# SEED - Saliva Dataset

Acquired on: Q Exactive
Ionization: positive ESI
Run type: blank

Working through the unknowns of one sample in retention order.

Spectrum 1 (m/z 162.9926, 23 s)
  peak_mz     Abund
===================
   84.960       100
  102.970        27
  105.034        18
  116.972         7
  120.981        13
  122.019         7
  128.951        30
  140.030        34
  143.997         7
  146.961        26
Likely inorganic or metal-containing ion.

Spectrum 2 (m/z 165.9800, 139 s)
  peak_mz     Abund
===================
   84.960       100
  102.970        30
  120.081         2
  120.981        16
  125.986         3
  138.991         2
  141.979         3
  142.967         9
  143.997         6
Likely inorganic or metal-containing ion.

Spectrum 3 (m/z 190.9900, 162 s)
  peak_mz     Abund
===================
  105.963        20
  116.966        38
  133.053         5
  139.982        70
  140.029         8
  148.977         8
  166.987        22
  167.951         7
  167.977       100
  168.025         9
Likely inorganic or metal-containing ion.

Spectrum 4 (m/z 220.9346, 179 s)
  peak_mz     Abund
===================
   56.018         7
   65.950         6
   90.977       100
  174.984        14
Likely inorganic or metal-containing ion.

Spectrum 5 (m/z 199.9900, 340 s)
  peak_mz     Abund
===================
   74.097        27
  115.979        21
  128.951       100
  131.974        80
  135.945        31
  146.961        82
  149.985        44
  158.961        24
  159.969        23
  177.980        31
Likely inorganic or metal-containing ion.

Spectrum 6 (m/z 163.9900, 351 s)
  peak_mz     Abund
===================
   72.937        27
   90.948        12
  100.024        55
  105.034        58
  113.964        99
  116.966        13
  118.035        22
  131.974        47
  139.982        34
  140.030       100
Likely inorganic or metal-containing ion. A better scan would help confirm this.

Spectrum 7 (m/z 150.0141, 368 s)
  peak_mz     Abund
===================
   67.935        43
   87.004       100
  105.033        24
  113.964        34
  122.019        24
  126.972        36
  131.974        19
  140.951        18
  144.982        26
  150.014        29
Precursor loses CO to 122.019. No formula scored well. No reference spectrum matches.

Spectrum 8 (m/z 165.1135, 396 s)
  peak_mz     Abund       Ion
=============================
   83.060        47 C4H7N2+
  100.024        18
  107.060        18 C6H7N2+
  115.964        19
  124.087        90 C6H10N3+
  125.082        20 C5H9N4+
  142.025        22
  142.967       100
  148.087        26 C8H10N3+
  165.114        45 C8H13N4+ precursor
Ion formula C8H13N4+; adduct and structure open.

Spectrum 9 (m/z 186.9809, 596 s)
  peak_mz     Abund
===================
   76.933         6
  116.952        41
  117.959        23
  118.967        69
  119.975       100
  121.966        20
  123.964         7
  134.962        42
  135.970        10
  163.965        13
Likely inorganic or metal-containing ion.

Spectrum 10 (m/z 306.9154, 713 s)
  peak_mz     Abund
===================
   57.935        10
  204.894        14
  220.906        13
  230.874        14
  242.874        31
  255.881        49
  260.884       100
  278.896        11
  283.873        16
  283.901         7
Likely inorganic or metal-containing ion.
